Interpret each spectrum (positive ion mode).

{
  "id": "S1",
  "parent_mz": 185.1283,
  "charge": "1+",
  "ions": {"126.0912": [1.00, "C7H12NO+"], "125.1072": [0.24, "C7H13N2+"], "185.1281": [0.17, "C9H17N2O2+ (precursor)"], "84.9597": 0.17, "143.1178": [0.13, "C7H15N2O+"], "163.0025": 0.10, "98.0599": [0.09, "C5H8NO+"], "100.0756": [0.07, "C5H10NO+"], "135.0075": 0.07, "168.1017": [0.07, "C9H14NO2+"], "107.0854": [0.05, "C8H11+"], "126.0550": [0.05, "C6H8NO2+"], "116.9972": 0.04, "127.0949": 0.04, "102.9702": 0.04}
}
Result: Likely formula C9H16N2O2 ([M+H]+, ion C9H17N2O2+). tR 128 s.
Candidates for C9H16N2O2 [M+H]+, with the chance of each: N-[3-(2-oxopyrrolidin-1-yl)propyl]acetamide, CC(=O)NCCCN1CCCC1=O 0.26 | none of these 0.74

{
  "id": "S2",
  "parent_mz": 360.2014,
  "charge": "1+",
  "ions": {"360.2010": [1.00, "C17H30NO7+ (precursor)"], "85.0284": [0.77, "C4H5O2+"], "167.1067": [0.65, "C10H15O2+"], "139.0755": [0.35, "C8H11O2+"], "114.0662": 0.31, "184.0370": [0.27, "C8H8O5+•"], "149.0962": [0.25, "C10H13O+"], "183.1001": 0.24, "163.0756": [0.22, "C10H11O2+"], "93.0698": [0.20, "C7H9+"], "135.0805": [0.19, "C9H11O+"], "241.1068": [0.17, "C12H17O5+"], "60.0812": [0.17, "C3H10N+"], "185.1172": [0.17, "C10H17O3+"], "111.0803": [0.16, "C7H11O+"], "70.0653": [0.15, "C4H8N+"], "121.0648": [0.13, "C8H9O+"], "86.0965": [0.12, "C5H12N+"], "109.0646": [0.11, "C7H9O+"], "121.1010": [0.11, "C9H13+"], "199.0960": [0.11, "C10H15O4+"], "167.0339": [0.09, "C8H7O4+"], "198.0761": [0.08, "C9H12NO4+"], "181.0857": [0.08, "C10H13O3+"], "144.1017": [0.08, "C7H14NO2+"], "237.0796": 0.07, "117.0698": [0.07, "C9H9+"], "107.0488": [0.06, "C7H7O+"]}
}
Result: A weak lead: CAR 10:2;O3, C17H29NO7, [M+H]+. tR 129 s.

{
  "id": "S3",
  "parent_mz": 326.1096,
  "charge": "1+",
  "ions": {"326.1100": [1.00, "C15H17N3NaO4+ (precursor)"], "183.1127": [0.32, "C9H15N2O2+"], "85.0284": [0.32, "C4H5O2+"], "309.0836": [0.25, "C15H14N2NaO4+"], "136.0755": [0.24, "C8H10NO+"], "155.1177": 0.16, "123.0527": [0.16, "C4H8N2NaO+"], "152.0318": [0.15, "C5H7NNaO3+"], "116.0704": [0.11, "C5H10NO2+"], "169.0585": [0.11, "C5H10N2NaO3+"], "115.0500": [0.10, "C4H7N2O2+"], "151.0479": [0.10, "C5H8N2NaO2+"], "281.0885": [0.09, "C14H14N2NaO3+"], "198.0521": [0.08, "C10H9NNaO2+"], "147.0807": [0.07, "C10H11O+"], "119.0854": [0.07, "C9H11+"], "60.0812": [0.07, "C3H10N+"], "120.0806": [0.07, "C8H10N+"], "144.1015": [0.03, "C7H14NO2+"], "84.0808": [0.03, "C5H10N+"], "70.0653": [0.03, "C4H8N+"], "137.0785": 0.03, "93.0696": [0.03, "C7H9+"], "130.0495": [0.03, "C5H8NO3+"], "105.0697": [0.03, "C8H9+"], "129.0655": [0.02, "C5H9N2O2+"], "138.0908": [0.02, "C8H12NO+"], "193.0855": [0.01, "C11H13O3+"]}
}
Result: Best ion formula, uncertain: C15H17N3NaO4+. tR 136 s.
Candidates for C15H17N3O4 [M+Na]+, with the chance of each: indol-3-ylacetylglutamine, NC(=O)CCC(NC(=O)Cc1c[nH]c2ccccc12)C(=O)O 0.35 | none of these 0.65

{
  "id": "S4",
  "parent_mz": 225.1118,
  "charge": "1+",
  "ions": {"161.0960": [1.00, "C11H13O+"], "111.0440": [0.26, "C6H7O2+"], "207.0655": 0.24, "179.1061": [0.23, "C11H15O2+"], "175.0389": 0.22, "189.0891": 0.21, "178.0979": [0.20, "C11H14O2+•"], "166.0859": 0.19, "147.0803": [0.18, "C10H11O+"], "119.0856": [0.15, "C9H11+"], "91.0541": [0.14, "C7H7+"], "207.1015": [0.13, "C12H15O3+"], "133.1009": [0.12, "C10H13+"], "105.0698": [0.12, "C8H9+"], "114.0662": 0.12, "61.0400": 0.11, "147.0438": [0.11, "C9H7O2+"], "165.0907": [0.11, "C10H13O2+"], "95.0492": [0.10, "C6H7O+"], "206.1174": 0.10, "122.0961": 0.09, "181.1451": 0.09, "164.1184": 0.08, "143.0857": [0.08, "C11H11+"], "107.0492": [0.08, "C7H7O+"], "119.0490": [0.08, "C8H7O+"], "84.0445": 0.07, "113.0595": [0.07, "C6H9O2+"]}
}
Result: Likely formula C12H16O4 ([M+H]+, ion C12H17O4+). tR 130 s.

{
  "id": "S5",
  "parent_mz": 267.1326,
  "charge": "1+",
  "ions": {"267.1316": [1.00, "C11H20N2NaO4+ (precursor)"], "152.0318": [0.17, "C5H7NNaO3+"], "169.0583": [0.17, "C5H10N2NaO3+"], "130.0498": [0.16, "C5H8NO3+"], "250.1046": [0.15, "C11H17NNaO4+"], "151.0477": [0.15, "C5H8N2NaO2+"], "121.0647": [0.14, "C8H9O+"], "148.1121": [0.11, "C10H14N+"], "85.0284": [0.09, "C4H5O2+"], "93.0699": [0.08, "C7H9+"], "84.0444": [0.06, "C4H6NO+"], "129.0655": [0.05, "C5H9N2O2+"], "147.0763": [0.05, "C5H11N2O3+"], "192.1012": [0.04, "C11H14NO2+"], "123.0527": [0.03, "C4H8N2NaO+"], "107.0489": [0.03, "C7H7O+"], "207.1006": 0.03, "138.0910": [0.03, "C8H12NO+"], "249.1125": 0.03, "203.1070": 0.03, "131.0536": 0.03, "61.0401": 0.03, "163.1232": [0.02, "C10H15N2+"], "231.1020": 0.02, "79.0544": [0.02, "C6H7+"], "231.0694": 0.02, "146.0969": [0.02, "C10H12N+"], "135.0443": [0.02, "C8H7O2+"]}
}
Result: Tentatively hexanoylglutamine, CCCCCC(=O)NC(CCC(N)=O)C(=O)O or a related isomer (C11H20N2O4, [M+Na]+). tR 132 s.
Candidates for C11H20N2O4 [M+Na]+, with the chance of each: hexanoylglutamine, CCCCCC(=O)NC(CCC(N)=O)C(=O)O 0.15 | none of these 0.85

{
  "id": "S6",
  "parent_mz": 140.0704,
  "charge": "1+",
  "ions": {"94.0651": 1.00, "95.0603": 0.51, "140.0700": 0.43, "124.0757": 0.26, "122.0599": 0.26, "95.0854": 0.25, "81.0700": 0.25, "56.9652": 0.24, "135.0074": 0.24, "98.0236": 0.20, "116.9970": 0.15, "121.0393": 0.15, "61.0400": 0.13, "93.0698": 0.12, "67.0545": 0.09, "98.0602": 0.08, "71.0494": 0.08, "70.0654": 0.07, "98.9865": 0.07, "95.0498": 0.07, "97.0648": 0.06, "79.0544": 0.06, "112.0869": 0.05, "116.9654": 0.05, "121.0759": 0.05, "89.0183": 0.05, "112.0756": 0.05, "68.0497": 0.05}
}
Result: Composition C7H10NO2+; not identified further. tR 128 s.

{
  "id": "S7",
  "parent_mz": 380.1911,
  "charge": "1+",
  "ions": {"157.1223": [1.00, "C9H17O2+"], "168.1383": [0.75, "C10H18NO+"], "75.0442": [0.64, "C3H7O2+"], "126.0913": 0.61, "84.0808": 0.55, "93.0699": [0.52, "C7H9+"], "317.1882": 0.40, "151.1115": [0.39, "C10H15O+"], "141.0181": [0.36, "C6H5O4+"], "169.1220": [0.34, "C10H17O2+"], "186.1485": [0.32, "C10H20NO2+"], "254.1566": 0.31, "130.0501": 0.28, "95.0855": [0.25, "C7H11+"], "123.0802": [0.24, "C8H11O+"], "114.0661": 0.23, "111.1165": [0.22, "C8H15+"], "123.1167": [0.21, "C9H15+"], "133.1008": [0.20, "C10H13+"], "199.0204": 0.19, "107.0856": [0.17, "C8H11+"], "159.0287": [0.16, "C6H7O5+"], "81.0700": [0.15, "C6H9+"], "69.0702": [0.14, "C5H9+"], "112.0757": 0.14, "130.0859": 0.14, "115.0752": [0.13, "C6H11O2+"], "204.1023": [0.12, "C12H14NO2+"]}
}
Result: Composition C16H30NO9+; not identified further. A better scan would help confirm this. tR 128 s.

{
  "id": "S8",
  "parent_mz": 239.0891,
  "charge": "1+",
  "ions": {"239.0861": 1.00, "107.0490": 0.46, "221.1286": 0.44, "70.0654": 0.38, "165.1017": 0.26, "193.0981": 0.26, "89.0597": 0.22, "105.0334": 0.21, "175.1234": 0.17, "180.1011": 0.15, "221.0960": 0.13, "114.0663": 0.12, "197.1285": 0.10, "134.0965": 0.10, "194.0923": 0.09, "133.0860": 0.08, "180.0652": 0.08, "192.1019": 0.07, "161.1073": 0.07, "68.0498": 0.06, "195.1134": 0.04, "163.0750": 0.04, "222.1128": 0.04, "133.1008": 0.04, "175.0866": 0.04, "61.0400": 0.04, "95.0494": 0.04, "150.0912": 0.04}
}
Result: Small ions: 134.0965 C9H12N+, 133.1008 C10H13+, 133.0860 C6H13O3+, 114.0663 C4H8N3O+, 95.0494 C6H7O+, 89.0597 C4H9O2+, 70.0654 C4H8N+, 68.0498 C4H6N+. Formula: undetermined. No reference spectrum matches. tR 127 s.

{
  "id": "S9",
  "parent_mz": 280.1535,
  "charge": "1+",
  "ions": {"85.0284": [1.00, "C4H5O2+"], "120.0113": 0.58, "280.1534": [0.40, "C15H22NO4+ (precursor)"], "244.1000": 0.12, "95.0854": [0.12, "C7H11+"], "60.0812": [0.10, "C3H10N+"], "221.0806": [0.09, "C12H13O4+"], "216.1051": 0.07, "262.1099": 0.06, "91.0542": [0.06, "C7H7+"], "74.0061": 0.06, "206.1517": 0.04}
}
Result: Best ion formula, uncertain: C15H22NO4+. tR 130 s.

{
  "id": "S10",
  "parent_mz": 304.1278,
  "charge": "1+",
  "ions": {"130.0650": [1.00, "C9H8N+ indolylmethyl (quinolinium)"], "130.0504": [0.20, "C5H8NO3+ (piece *C(CCC(N)=O)C(=O)O)"], "147.0762": [0.16, "C5H11N2O3+ (piece *NC(CCC(N)=O)C(=O)O)"], "85.0284": [0.14, "C4H5O2+"], "129.0657": [0.13, "C5H9N2O2+"], "158.0599": [0.12, "C10H8NO+ (piece *C(=O)Cc1c[nH]c2ccccc12)"], "84.0444": [0.08, "C4H6NO+"], "175.0857": [0.05, "C10H11N2O+ (piece *NC(=O)Cc1c[nH]c2ccccc12)"], "131.0684": 0.05}
}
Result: [M+H]+ of C15H17N3O4, probably indol-3-ylacetylglutamine, NC(=O)CCC(NC(=O)Cc1c[nH]c2ccccc12)C(=O)O. tR 134 s.
Candidates for C15H17N3O4 [M+H]+, with the chance of each: indol-3-ylacetylglutamine, NC(=O)CCC(NC(=O)Cc1c[nH]c2ccccc12)C(=O)O 0.72 | none of these 0.28

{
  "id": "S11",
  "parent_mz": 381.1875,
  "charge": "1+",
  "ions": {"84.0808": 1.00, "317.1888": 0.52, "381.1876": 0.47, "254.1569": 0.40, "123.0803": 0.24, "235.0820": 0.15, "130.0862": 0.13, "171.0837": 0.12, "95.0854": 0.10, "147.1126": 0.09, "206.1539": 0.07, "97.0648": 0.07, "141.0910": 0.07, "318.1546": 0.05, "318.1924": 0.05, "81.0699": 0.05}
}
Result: Formula candidates: C16H33N2O4S2+, score 0.57. Top candidate: [M+H]+ of C16H32N2O4S2. Under C16H33N2O4S2+: main product ions: 318.1546 C15H28NO2S2+, 317.1888 C15H29N2O3S+, 254.1569 C14H24NOS+, 235.0820 C10H19O2S2+, 206.1539 C13H20NO+, 171.0837 C9H15OS+, 147.1126 C6H15N2O2+, 141.0910 C8H13O2+, 130.0862 C6H12NO2+, 123.0803 C8H11O+, 97.0648 C6H9O+, 95.0854 C7H11+, 84.0808 C5H10N+, 81.0699 C6H9+. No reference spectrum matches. tR 125 s.

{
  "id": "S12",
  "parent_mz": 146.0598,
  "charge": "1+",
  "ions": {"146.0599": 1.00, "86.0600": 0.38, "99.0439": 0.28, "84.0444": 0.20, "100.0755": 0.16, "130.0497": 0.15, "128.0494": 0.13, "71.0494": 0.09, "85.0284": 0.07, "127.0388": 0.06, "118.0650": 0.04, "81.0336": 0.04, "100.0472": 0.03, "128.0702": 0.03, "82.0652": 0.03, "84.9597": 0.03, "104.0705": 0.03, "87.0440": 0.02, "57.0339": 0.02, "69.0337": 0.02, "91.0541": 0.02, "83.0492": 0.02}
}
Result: Composition C9H8NO+; not identified further. tR 135 s.

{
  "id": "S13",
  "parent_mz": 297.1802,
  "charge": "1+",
  "ions": {"61.0400": 1.00, "136.0757": [0.75, "C8H10NO+"], "297.1808": [0.43, "C15H25N2O4+ (precursor)"], "85.0285": [0.20, "C4H5O2+"], "114.0659": 0.11, "60.0812": [0.09, "C3H10N+"], "120.0808": [0.08, "C8H10N+"], "89.0597": 0.06, "238.1072": [0.05, "C12H16NO4+"]}
}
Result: Best ion formula, uncertain: C15H25N2O4+. Another ion of the same compound would help confirm this. tR 129 s.

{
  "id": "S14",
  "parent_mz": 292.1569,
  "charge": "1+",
  "ions": {"89.0419": [1.00, "C4H9S+"], "292.1568": [0.52, "C13H26NO4S+ (precursor)"], "85.0284": [0.13, "C4H5O2+"], "60.0811": [0.08, "C3H10N+"], "131.0528": [0.05, "C6H11OS+"], "233.0844": [0.05, "C10H17O4S+"], "185.0804": [0.04, "C9H13O4+"]}
}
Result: Best ion formula, uncertain: C13H26NO4S+. A better scan would help confirm this. tR 135 s.

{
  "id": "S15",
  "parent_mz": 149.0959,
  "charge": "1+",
  "ions": {"149.0962": [1.00, "C10H13O+ (precursor)"], "86.0600": 0.67, "93.0698": [0.50, "C7H9+"], "107.0854": [0.40, "C8H11+"], "79.0543": [0.31, "C6H7+"], "131.0855": [0.17, "C10H11+"], "121.1010": [0.17, "C9H13+"], "105.0697": [0.16, "C8H9+"], "126.0551": 0.11, "91.0542": [0.11, "C7H7+"], "55.0183": [0.10, "C3H3O+"], "108.0441": 0.10, "105.0334": [0.09, "C7H5O+"], "121.0648": [0.08, "C8H9O+"], "61.0401": 0.05, "122.0601": 0.05, "84.0446": 0.05, "67.0546": [0.05, "C5H7+"], "85.0478": 0.05, "131.0162": 0.05, "107.0493": [0.05, "C7H7O+"], "122.0195": 0.04, "103.0390": 0.04, "59.0496": [0.04, "C3H7O+"], "131.0503": 0.04, "132.0448": 0.04, "69.0338": [0.04, "C4H5O+"], "121.0284": 0.04}
}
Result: Composition C10H13O+; not identified further. tR 133 s.

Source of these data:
Organism or sample type: Homo sapiens
Mass spectrometer: Q Exactive
Method: C18 RP-UHPLC, positive mode, Q Exactive
Material: urine
Clinical group: type 1 diabetes, overweight
Data set: IIN - Seed Urine Data
Repository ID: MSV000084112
